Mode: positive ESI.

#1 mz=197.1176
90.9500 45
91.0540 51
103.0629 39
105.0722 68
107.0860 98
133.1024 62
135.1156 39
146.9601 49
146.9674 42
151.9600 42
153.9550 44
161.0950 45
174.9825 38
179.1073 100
[M+H]+ of C11H16O3; best candidate, uncertain: Loliolide, CC1(C)CC(O)CC2(C)OC(=O)C=C12. Some main peaks are unassigned, so the spectrum may be mixed. Observed at 6.1 min.

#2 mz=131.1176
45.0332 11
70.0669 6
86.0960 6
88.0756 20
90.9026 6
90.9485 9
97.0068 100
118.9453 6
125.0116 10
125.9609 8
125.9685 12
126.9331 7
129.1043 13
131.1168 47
Likely formula C6H14N2O ([M+H]+, ion C6H15N2O+). Some main peaks are unassigned, so the spectrum may be mixed. Observed at 6.2 min.

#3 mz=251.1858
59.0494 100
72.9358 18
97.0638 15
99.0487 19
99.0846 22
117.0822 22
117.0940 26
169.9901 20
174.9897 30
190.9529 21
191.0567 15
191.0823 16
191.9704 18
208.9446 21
Small ions: 59.0494 C3H7O+. No confident formula. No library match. Observed at 6.1 min.

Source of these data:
Organism or sample type: Dictyotales
Acquired on: UHPLC-ESI-MS qTof
Preparation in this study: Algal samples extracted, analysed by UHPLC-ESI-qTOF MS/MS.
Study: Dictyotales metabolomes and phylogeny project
